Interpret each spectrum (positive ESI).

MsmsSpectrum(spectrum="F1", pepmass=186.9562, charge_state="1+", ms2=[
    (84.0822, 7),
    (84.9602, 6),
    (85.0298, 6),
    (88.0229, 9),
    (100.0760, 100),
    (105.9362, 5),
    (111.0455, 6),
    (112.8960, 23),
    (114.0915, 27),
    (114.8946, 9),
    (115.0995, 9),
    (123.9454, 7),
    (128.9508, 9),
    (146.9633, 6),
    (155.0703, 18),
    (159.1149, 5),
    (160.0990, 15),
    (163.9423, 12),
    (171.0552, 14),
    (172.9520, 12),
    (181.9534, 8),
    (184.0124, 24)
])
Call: Reads as inorganic or metal-containing ion. A better scan would help confirm this. Confidence 0.78. RT 0.3 min.

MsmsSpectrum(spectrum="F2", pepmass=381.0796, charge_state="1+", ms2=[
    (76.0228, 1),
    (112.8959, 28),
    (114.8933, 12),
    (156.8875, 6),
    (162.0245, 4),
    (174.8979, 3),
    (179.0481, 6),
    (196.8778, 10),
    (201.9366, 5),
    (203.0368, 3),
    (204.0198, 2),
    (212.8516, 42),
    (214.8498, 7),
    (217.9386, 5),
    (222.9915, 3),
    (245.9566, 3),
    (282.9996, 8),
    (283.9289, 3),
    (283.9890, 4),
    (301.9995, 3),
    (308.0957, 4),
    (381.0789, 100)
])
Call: Reads as inorganic or metal-containing ion. Confidence 0.80. RT 0.3 min.

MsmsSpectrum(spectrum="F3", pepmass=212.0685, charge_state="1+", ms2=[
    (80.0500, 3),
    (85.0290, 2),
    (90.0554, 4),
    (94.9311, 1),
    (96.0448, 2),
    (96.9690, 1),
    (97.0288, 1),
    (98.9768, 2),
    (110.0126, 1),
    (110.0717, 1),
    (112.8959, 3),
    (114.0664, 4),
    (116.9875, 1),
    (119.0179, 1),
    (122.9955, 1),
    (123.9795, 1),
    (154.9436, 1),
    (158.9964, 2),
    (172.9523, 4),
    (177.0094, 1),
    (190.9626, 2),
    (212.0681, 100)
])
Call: Ion formula probably C8H15KNO3+. This ion alone may not settle the call. RT 0.3 min.

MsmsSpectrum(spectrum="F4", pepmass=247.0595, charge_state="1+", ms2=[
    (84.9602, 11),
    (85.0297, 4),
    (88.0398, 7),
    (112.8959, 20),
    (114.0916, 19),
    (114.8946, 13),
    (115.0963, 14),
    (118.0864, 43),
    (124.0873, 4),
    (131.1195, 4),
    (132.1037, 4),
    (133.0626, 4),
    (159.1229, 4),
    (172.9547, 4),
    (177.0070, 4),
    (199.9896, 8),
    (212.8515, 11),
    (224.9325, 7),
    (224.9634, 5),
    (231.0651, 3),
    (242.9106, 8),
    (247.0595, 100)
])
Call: By mass alone: 118.0864 C5H12NO2+, 88.0398 C3H6NO2+, 85.0297 C4H5O2+. RT 0.3 min.

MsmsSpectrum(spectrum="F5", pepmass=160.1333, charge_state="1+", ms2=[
    (84.0449, 2, "C4H6NO+ (loss of C4H12O)"),
    (84.0813, 1, "C5H10N+ (loss of C3H8O2)"),
    (84.9602, 2),
    (86.0969, 3, "C5H12N+ (loss of C3H6O2)"),
    (98.0604, 3, "C5H8NO+ (loss of C3H10O)"),
    (100.0771, 3, "C5H10NO+ (loss of C3H8O)"),
    (101.9501, 1),
    (102.0918, 1, "C5H12NO+ (loss of C3H6O)"),
    (103.0393, 3),
    (113.9641, 1),
    (114.0915, 1, "C6H12NO+ (loss of C2H6O)"),
    (116.0708, 2, "C5H10NO2+ (loss of C3H8)"),
    (116.1072, 5, "C6H14NO+ (loss of C2H4O)"),
    (118.1228, 1, "C6H16NO+ (loss of C2H2O)"),
    (118.8806, 1),
    (119.9609, 1),
    (120.8800, 1),
    (132.1020, 1, "C6H14NO2+ (loss of C2H4)"),
    (137.9709, 1),
    (144.0655, 1),
    (156.9746, 6),
    (160.1331, 100, "C8H18NO2+ (precursor)")
])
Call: Ion formula C8H18NO2+; adduct and structure open. Confidence 0.99. RT 0.3 min.

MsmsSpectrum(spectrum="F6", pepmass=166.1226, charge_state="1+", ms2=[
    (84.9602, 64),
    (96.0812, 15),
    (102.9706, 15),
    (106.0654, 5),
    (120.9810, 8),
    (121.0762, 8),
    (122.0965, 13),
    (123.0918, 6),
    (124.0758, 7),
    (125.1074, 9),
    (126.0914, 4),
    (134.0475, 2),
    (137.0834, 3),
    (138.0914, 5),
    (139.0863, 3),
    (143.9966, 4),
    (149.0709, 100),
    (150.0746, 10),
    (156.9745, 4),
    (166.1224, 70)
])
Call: Ion formula C10H16NO+; adduct and structure open. Some main peaks are unassigned, so the spectrum may be mixed. RT 0.3 min.

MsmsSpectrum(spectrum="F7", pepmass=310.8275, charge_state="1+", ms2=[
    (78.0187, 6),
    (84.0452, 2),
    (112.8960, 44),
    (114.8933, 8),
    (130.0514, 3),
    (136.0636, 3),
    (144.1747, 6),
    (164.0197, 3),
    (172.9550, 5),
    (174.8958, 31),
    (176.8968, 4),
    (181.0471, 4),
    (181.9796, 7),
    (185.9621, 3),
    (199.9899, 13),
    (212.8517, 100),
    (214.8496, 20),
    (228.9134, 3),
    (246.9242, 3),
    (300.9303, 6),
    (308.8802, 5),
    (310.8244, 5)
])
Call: Reads as inorganic or metal-containing ion. A better scan would help confirm this. Confidence 0.77. RT 0.3 min.

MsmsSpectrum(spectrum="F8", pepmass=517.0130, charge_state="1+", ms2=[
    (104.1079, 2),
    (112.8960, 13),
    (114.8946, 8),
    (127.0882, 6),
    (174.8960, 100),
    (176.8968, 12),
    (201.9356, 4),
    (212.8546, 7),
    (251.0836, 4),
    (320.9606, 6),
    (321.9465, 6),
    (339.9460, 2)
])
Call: Reads as inorganic or metal-containing ion. Confidence 0.80. RT 0.3 min.

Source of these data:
Species: Homo sapiens
Mass spectrometer: Q Exactive
Study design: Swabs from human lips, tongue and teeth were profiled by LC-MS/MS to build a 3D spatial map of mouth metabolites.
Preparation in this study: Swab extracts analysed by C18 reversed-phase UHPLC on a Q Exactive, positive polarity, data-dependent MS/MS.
Material: mouth swab
Method: C18 RP-UHPLC, Q Exactive, positive mode
Project: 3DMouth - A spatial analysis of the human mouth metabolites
